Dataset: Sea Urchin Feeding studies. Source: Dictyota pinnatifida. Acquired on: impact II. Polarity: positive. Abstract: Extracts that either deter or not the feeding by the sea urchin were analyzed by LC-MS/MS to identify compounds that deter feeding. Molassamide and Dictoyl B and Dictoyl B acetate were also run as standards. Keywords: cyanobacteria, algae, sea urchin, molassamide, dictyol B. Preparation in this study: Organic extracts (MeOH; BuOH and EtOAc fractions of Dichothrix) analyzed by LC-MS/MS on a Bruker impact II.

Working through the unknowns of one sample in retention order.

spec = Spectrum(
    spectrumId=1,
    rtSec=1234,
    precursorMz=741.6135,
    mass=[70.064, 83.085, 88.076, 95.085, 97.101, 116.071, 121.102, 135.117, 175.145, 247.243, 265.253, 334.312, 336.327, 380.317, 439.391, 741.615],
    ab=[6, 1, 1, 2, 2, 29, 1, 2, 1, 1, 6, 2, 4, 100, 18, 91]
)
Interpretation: By mass alone: 116.071 C5H10NO2+, 70.064 C4H8N+. Ranked ion formulas (unconfirmed): C46H81N2O5+ (score 0.27, explains 82%). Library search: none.

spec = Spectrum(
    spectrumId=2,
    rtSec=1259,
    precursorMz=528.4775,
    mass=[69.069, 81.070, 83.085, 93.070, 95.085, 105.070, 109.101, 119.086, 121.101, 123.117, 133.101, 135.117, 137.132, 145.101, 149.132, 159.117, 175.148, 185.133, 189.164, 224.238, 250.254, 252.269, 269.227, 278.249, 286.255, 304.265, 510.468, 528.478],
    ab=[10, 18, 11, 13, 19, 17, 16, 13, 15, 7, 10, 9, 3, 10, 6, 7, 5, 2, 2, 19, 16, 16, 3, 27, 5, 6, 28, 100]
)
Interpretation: Neutral losses: H2O to 510.468. Fragment formulas: 510.468 C35H60NO+, 95.085 C7H11+. Likely the lipid Cer 35:4;O2 (C35H63NO3, [M+H-H2O]+).

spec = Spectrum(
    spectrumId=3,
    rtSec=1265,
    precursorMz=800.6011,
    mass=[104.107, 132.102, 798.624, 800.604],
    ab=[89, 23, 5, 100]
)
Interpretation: Best ion formula, uncertain: C48H82NO8+.

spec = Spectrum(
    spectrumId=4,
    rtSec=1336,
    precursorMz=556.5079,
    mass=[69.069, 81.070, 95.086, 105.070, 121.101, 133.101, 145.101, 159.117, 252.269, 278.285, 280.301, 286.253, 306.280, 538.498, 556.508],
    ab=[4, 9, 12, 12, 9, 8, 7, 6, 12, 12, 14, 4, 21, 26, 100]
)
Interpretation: Neutral losses: H2O to 538.498. Fragment formulas: 538.498 C37H64NO+, 105.070 C8H9+. Likely the lipid Cer 37:4;O2 (C37H67NO3, [M+H-H2O]+).

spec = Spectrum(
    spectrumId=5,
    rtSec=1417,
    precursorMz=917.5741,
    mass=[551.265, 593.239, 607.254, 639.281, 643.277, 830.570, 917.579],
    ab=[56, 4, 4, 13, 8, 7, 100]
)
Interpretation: Peaks explained: 639.281 C36H39N4O7+, 607.254 C35H35N4O6+, 593.239 C34H33N4O6+, 551.265 C33H35N4O4+. Best ion formula, uncertain: C56H77N4O7+.
Structure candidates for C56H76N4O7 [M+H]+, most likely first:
C=Cc1c(C)c2cc3nc(c4c5nc(cc6[nH]c(cc1[nH]2)c(C)c6CC)C(C)=C5C(=O)OC4(OC)C(=O)OC)C(CCC(=O)OCC=C(C)CCCC(C)CCCC(C)CCCC(C)C)C3C (16%)
C=Cc1c2[nH]c(c1C)C=C1N=C(C(=C(O)C(=O)OC)C3=NC(=CC4=NC(=C2)C(C)=C4CC)C(C)=C3C(=O)OC)C(CCC(=O)OCC=C(C)CCCC(C)CCCC(C)CCCC(C)C)C1C (6%)
something else (78%)
